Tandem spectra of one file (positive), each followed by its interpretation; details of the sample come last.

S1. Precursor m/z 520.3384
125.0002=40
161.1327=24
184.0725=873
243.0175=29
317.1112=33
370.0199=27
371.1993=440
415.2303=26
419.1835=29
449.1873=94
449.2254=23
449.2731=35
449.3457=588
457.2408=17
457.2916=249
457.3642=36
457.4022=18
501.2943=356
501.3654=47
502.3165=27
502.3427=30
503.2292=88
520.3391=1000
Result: Fragments: 184.0725 C5H15NO4P+, 125.0002 C2H6O4P+. Tentatively the lipid LPC 18:2 (C26H50NO7P, [M+H]+). Retention time: 1.2 min.

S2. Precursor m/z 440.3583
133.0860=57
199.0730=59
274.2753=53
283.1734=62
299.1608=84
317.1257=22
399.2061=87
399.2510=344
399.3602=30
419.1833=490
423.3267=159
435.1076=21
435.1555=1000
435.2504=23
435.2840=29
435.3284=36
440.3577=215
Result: Ion formula probably C22H50NO7+. A better scan would help confirm this. Much of the strong signal is not assigned to this ion. Retention time: 1.2 min.

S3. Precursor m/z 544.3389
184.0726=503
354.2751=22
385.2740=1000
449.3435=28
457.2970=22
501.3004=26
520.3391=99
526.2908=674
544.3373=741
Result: Fragment formulas: 385.2740 C25H37O3+, 184.0726 C5H15NO4P+. Probably LPC 20:4, C28H50NO7P, as [M+H]+. Estimated probability 0.72. Retention time: 1.2 min.

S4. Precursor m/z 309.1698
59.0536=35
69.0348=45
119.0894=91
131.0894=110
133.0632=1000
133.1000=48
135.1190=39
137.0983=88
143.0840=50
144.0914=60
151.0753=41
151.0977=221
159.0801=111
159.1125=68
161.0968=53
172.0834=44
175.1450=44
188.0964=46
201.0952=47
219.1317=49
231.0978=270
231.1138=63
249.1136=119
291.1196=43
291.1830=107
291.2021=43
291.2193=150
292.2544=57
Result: Ion formula probably C17H25O5+. This spectrum alone may not be enough to confirm it. Much of the strong signal is not assigned to this ion. Retention time: 1.3 min.

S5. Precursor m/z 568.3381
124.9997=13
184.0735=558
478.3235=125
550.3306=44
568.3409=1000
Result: Peaks explained: 550.3306 C30H49NO6P+, 184.0735 C5H15NO4P+. Probably LPC 22:6, C30H50NO7P, as [M+H]+. Estimated probability 0.76. Retention time: 1.1 min.

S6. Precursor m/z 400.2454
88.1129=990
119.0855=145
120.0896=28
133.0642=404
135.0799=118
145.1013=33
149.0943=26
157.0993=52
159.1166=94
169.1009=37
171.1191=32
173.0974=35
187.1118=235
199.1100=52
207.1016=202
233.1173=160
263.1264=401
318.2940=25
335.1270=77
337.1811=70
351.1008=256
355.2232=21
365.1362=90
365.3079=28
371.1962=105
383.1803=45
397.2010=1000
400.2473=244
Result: Fragments with one fitting formula: 159.1166 C12H15+, 119.0855 C9H11+, 88.1129 C5H14N+. Retention time: 1.1 min.

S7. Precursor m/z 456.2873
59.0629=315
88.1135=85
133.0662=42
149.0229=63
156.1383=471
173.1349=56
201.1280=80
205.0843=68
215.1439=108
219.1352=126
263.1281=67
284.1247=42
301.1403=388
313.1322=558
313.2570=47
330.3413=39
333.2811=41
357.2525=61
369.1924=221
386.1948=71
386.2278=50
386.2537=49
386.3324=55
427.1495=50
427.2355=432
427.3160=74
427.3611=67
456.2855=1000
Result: Fragments with one fitting formula: 156.1383 C9H18NO+. Retention time: 1.1 min.

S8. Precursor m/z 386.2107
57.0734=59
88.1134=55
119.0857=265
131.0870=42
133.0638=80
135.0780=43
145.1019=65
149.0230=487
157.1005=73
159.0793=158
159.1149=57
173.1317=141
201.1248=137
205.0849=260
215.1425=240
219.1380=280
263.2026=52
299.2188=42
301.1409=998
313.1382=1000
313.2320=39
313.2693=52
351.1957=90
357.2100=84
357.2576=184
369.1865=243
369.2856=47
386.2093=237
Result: Fragments with one fitting formula: 173.1317 C13H17+, 157.1005 C12H13+, 145.1019 C11H13+, 119.0857 C9H11+. Retention time: 1.1 min.

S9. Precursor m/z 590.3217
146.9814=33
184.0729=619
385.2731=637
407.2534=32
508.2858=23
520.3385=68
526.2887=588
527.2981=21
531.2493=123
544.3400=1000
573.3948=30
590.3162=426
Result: Losses from the precursor: C3H9N to 531.2493. Fragment formulas: 531.2493 C27H41NaO7P+, 526.2887 C25H46NNaO7P+. Ion formula probably C30H50NNaO7P+. Estimated probability 0.83. Retention time: 1.2 min.

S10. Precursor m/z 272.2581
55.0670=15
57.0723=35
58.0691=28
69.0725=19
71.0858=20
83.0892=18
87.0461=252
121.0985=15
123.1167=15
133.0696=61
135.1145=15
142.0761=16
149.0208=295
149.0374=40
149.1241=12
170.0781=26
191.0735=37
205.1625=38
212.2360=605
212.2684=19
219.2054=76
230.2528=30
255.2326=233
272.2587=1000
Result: Losses from the precursor: NH3 to 255.2326, C2H4O2 to 212.2360. Ion C16H34NO2+, likely [M+H]+ of C16H33NO2; structure open. A better scan would help confirm this. Estimated probability 0.75. Retention time: 1.2 min.

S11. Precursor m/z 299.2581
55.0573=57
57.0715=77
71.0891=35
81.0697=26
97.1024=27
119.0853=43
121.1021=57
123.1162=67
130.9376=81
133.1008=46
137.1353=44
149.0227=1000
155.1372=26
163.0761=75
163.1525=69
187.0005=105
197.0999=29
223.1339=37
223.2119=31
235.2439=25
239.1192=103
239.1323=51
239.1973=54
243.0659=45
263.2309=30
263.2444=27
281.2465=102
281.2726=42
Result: Losses from the precursor: H2O to 281.2465. Fragment formulas: 281.2465 C18H33O2+, 133.1008 C10H13+, 123.1162 C9H15+, 121.1021 C9H13+. The ion is C18H35O3+. Retention time: 1.1 min.

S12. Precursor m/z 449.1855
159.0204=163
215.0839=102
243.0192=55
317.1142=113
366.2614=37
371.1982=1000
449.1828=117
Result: Ion formula probably C27H30O4P+. May be an in-source fragment. Retention time: 1.2 min.

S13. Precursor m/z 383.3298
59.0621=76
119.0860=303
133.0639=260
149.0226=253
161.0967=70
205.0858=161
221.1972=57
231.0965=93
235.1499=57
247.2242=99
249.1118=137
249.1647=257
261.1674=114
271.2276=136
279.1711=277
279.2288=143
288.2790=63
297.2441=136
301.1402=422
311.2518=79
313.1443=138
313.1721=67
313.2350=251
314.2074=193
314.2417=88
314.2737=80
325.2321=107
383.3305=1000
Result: Fragments with one fitting formula: 119.0860 C9H11+. Retention time: 1.2 min.

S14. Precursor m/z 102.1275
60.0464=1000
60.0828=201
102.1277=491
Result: Ion formula probably C6H16N+. Much of the strong signal is not assigned to this ion. Retention time: 1.1 min.

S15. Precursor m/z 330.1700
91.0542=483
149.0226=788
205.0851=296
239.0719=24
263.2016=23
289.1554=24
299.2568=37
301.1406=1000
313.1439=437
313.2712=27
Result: Losses from the precursor: NH3 to 313.1439. Assigned ions: 149.0226 C8H5O3+, 91.0542 C7H7+. The ion is C19H24NO4+. Class: Benzene and substituted derivatives. Estimated probability 1.00. Retention time: 1.1 min.

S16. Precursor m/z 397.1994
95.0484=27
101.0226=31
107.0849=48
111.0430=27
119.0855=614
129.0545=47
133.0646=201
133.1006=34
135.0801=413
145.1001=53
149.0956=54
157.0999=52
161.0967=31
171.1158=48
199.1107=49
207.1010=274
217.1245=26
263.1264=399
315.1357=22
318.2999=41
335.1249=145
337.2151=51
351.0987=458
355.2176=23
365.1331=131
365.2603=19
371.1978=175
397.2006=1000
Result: Fragments with one fitting formula: 133.1006 C10H13+, 119.0855 C9H11+, 107.0849 C8H11+, 101.0226 C4H5O3+. Retention time: 1.0 min.

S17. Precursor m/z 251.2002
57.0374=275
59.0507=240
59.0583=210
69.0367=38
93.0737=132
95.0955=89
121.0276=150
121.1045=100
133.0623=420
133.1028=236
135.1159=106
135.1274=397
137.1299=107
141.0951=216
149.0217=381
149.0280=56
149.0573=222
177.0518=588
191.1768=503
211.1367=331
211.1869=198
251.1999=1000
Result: Ion formula probably C16H27O2+. May be an in-source fragment. Much of the strong signal is not assigned to this ion. Retention time: 1.2 min.

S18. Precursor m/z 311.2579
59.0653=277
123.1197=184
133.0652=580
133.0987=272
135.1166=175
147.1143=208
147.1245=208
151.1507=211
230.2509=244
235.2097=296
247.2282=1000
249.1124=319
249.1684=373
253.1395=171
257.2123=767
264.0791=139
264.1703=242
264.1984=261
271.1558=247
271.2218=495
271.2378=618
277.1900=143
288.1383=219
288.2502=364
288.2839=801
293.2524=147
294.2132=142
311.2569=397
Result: Peaks explained: 257.2123 C15H29O3+, 135.1166 C10H15+, 133.0652 C9H9O+. Ion formula probably C19H35O3+. Much of the strong signal is not assigned to this ion. Retention time: 1.2 min.

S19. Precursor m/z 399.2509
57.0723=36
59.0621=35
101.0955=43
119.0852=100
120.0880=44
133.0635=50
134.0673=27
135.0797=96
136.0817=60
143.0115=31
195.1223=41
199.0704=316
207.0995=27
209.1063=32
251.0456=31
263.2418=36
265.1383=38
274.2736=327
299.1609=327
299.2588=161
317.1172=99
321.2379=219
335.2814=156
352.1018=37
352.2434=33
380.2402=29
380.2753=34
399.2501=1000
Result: Assigned ions: 299.2588 C18H35O3+, 299.1609 C12H28O6P+, 135.0797 C9H11O+, 119.0852 C9H11+, 101.0955 C6H13O+. Tentatively Tri(butoxyethyl)phosphate, CCCCOCCOP(=O)(OCCOCCCC)OCCOCCCC (C18H39O7P, [M+H]+). Retention time: 1.2 min.

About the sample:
Organism or sample type: Mus musculus
Material: retinal tissue
Genotype: Abca1/Abcg1 double knockout, rod specific
Time: 1 year old
Dataset: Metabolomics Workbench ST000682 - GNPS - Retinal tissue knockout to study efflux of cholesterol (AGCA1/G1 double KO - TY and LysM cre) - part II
